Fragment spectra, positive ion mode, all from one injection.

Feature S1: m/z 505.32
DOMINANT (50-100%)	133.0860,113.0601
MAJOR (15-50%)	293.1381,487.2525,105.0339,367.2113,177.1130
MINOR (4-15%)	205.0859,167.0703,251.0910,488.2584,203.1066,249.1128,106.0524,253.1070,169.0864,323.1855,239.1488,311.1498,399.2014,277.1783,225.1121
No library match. No confident formula. Low-mass fragments fit 113.0601 C6H9O2+. tR 10.6 min.

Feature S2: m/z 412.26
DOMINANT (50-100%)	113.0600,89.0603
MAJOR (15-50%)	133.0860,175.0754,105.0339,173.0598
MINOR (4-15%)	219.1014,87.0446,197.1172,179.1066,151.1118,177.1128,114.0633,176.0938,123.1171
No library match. No confident formula. Low-mass fragments fit 113.0600 C6H9O2+, 89.0603 C4H9O2+, 87.0446 C4H7O2+. Possible markers: 89.0603 (polyethylene glycol unit). tR 10.6 min.

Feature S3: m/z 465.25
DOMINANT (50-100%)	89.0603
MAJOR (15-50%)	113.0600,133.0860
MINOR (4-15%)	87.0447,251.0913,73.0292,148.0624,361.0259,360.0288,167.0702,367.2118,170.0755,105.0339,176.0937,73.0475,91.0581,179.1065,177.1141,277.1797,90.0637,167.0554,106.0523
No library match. No confident formula. Low-mass fragments fit 148.0624 C6H6N5+, 113.0600 C6H9O2+, 89.0603 C4H9O2+, 87.0447 C4H7O2+, 73.0292 C3H5O2+. Possible markers: 89.0603 (polyethylene glycol unit). tR 10.6 min.

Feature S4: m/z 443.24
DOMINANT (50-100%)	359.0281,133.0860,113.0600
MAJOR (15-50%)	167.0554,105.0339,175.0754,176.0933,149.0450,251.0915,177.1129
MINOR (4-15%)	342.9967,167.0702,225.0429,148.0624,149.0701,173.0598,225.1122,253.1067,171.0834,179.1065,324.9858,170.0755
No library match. No confident formula. Low-mass fragments fit 148.0624 C6H6N5+, 113.0600 C6H9O2+. tR 10.7 min.

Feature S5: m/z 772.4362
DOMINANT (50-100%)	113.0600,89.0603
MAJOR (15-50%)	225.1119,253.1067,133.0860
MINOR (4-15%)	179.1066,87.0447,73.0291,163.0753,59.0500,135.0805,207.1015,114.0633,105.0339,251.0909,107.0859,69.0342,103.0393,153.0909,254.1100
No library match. No confident formula. Low-mass fragments fit 113.0600 C6H9O2+, 89.0603 C4H9O2+, 87.0447 C4H7O2+, 73.0291 C3H5O2+, 59.0500 C3H7O+. Possible markers: 89.0603 (polyethylene glycol unit). tR 10.7 min.

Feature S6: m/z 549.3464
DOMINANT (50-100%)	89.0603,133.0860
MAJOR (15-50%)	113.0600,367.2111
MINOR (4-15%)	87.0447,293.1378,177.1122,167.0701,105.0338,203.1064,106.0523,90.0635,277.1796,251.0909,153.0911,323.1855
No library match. No confident formula. Low-mass fragments fit 113.0600 C6H9O2+, 89.0603 C4H9O2+, 87.0447 C4H7O2+. Possible markers: 89.0603 (polyethylene glycol unit). tR 10.7 min.

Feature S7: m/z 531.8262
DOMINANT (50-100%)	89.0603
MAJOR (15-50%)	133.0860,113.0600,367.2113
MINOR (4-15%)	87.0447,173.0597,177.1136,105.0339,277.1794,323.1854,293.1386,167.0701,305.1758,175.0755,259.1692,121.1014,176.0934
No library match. No confident formula. Low-mass fragments fit 113.0600 C6H9O2+, 89.0603 C4H9O2+, 87.0447 C4H7O2+. Possible markers: 89.0603 (polyethylene glycol unit). tR 10.7 min.

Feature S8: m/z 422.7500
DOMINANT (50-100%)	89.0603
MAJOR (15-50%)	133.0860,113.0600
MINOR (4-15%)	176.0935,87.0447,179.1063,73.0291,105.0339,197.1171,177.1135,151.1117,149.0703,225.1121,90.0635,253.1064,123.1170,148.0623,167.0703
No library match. No confident formula. Low-mass fragments fit 113.0600 C6H9O2+, 89.0603 C4H9O2+, 87.0447 C4H7O2+, 73.0291 C3H5O2+. Possible markers: 89.0603 (polyethylene glycol unit). tR 10.7 min.

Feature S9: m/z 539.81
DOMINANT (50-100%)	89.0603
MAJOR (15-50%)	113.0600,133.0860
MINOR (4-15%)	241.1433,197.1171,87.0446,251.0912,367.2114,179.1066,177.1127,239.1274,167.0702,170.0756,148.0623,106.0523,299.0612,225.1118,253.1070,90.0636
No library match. No confident formula. Low-mass fragments fit 148.0623 C6H6N5+, 113.0600 C6H9O2+, 89.0603 C4H9O2+, 87.0446 C4H7O2+. Possible markers: 89.0603 (polyethylene glycol unit). tR 10.7 min.

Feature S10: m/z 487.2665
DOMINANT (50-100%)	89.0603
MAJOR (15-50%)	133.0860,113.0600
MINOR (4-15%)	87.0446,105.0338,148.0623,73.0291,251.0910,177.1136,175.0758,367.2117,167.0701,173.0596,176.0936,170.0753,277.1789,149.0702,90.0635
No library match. No confident formula. Low-mass fragments fit 148.0623 C6H6N5+, 113.0600 C6H9O2+, 89.0603 C4H9O2+, 87.0446 C4H7O2+, 73.0291 C3H5O2+. Possible markers: 89.0603 (polyethylene glycol unit). tR 10.7 min.

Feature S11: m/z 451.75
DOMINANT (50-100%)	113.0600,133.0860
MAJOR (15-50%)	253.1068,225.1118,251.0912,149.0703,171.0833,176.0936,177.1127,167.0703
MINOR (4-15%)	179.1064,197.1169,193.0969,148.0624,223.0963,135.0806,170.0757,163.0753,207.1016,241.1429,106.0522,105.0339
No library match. No confident formula. Low-mass fragments fit 148.0624 C6H6N5+, 113.0600 C6H9O2+. tR 10.7 min.

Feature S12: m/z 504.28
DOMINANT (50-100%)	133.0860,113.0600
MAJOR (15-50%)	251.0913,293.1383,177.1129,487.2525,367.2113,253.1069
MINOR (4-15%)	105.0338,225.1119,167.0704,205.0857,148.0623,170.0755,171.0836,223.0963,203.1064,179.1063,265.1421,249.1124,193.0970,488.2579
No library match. No confident formula. Low-mass fragments fit 148.0623 C6H6N5+, 113.0600 C6H9O2+. tR 10.7 min.

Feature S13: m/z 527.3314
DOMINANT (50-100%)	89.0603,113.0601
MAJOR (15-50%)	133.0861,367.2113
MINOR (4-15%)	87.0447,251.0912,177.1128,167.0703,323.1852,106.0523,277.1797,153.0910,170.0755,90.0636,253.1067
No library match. No confident formula. Low-mass fragments fit 113.0601 C6H9O2+, 89.0603 C4H9O2+, 87.0447 C4H7O2+. Possible markers: 89.0603 (polyethylene glycol unit). tR 10.7 min.

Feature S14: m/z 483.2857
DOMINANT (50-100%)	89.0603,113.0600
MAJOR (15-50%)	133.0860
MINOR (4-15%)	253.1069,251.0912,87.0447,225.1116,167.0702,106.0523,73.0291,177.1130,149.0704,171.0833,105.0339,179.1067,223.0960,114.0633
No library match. No confident formula. Low-mass fragments fit 113.0600 C6H9O2+, 89.0603 C4H9O2+, 87.0447 C4H7O2+, 73.0291 C3H5O2+. Possible markers: 89.0603 (polyethylene glycol unit). tR 10.7 min.

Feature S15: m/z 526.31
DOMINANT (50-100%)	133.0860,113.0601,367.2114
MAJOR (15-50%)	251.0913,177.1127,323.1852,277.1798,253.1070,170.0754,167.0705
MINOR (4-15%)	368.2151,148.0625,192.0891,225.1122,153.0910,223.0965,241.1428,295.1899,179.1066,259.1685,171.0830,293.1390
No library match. No confident formula. Low-mass fragments fit 148.0625 C6H6N5+, 113.0601 C6H9O2+. tR 10.8 min.

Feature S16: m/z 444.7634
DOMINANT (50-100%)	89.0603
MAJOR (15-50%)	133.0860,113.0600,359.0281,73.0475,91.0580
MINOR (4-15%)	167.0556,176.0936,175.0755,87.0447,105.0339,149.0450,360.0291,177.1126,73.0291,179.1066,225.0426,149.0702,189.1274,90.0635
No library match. No confident formula. Low-mass fragments fit 113.0600 C6H9O2+, 89.0603 C4H9O2+, 87.0447 C4H7O2+, 73.0291 C3H5O2+. Possible markers: 89.0603 (polyethylene glycol unit). tR 10.8 min.

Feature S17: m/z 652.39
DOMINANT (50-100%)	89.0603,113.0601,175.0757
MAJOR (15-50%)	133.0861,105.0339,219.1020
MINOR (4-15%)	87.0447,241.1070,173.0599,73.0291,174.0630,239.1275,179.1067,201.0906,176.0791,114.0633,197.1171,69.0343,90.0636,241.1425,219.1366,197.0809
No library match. No confident formula. Low-mass fragments fit 113.0601 C6H9O2+, 89.0603 C4H9O2+, 87.0447 C4H7O2+, 73.0291 C3H5O2+, 69.0343 C4H5O+. Possible markers: 89.0603 (polyethylene glycol unit). tR 10.8 min.

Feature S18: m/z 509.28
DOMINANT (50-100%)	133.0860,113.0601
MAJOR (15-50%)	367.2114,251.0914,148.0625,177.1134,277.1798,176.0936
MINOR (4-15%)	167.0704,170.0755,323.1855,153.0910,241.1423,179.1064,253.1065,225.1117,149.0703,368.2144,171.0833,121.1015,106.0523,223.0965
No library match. No confident formula. Low-mass fragments fit 148.0625 C6H6N5+, 121.1015 C9H13+, 113.0601 C6H9O2+. tR 10.8 min.

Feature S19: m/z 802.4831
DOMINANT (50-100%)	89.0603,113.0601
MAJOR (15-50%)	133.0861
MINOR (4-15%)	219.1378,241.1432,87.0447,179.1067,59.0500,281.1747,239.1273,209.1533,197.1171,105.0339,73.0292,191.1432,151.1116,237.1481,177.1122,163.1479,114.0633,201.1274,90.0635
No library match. No confident formula. Low-mass fragments fit 113.0601 C6H9O2+, 89.0603 C4H9O2+, 87.0447 C4H7O2+, 73.0292 C3H5O2+, 59.0500 C3H7O+. Possible markers: 89.0603 (polyethylene glycol unit). tR 10.8 min.

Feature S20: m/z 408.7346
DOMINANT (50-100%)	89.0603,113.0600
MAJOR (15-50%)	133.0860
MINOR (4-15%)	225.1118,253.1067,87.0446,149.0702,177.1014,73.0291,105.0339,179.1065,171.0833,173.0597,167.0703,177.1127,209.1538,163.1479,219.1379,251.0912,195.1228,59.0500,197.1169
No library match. No confident formula. Low-mass fragments fit 113.0600 C6H9O2+, 89.0603 C4H9O2+, 87.0446 C4H7O2+, 73.0291 C3H5O2+. Possible markers: 89.0603 (polyethylene glycol unit). tR 10.8 min.

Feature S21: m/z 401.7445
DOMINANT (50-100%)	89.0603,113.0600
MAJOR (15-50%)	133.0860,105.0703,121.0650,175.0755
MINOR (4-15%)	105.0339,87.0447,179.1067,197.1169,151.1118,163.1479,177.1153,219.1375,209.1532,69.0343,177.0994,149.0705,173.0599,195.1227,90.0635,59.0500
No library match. No confident formula. Low-mass fragments fit 113.0600 C6H9O2+, 105.0703 C8H9+, 89.0603 C4H9O2+, 87.0447 C4H7O2+, 69.0343 C4H5O+. Possible markers: 89.0603 (polyethylene glycol unit). tR 10.8 min.

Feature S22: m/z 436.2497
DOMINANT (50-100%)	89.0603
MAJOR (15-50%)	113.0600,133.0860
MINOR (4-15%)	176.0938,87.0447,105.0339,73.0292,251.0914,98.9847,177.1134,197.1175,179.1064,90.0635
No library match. No confident formula. Low-mass fragments fit 113.0600 C6H9O2+, 89.0603 C4H9O2+, 87.0447 C4H7O2+, 73.0292 C3H5O2+. Possible markers: 89.0603 (polyethylene glycol unit). tR 10.8 min.

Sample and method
Species: Theonella swinhoei
Acquired on: Q Exactive
Preparation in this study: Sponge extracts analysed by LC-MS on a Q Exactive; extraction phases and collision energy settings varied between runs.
Dataset: Theonella swinhoei (white chemotype)
Repository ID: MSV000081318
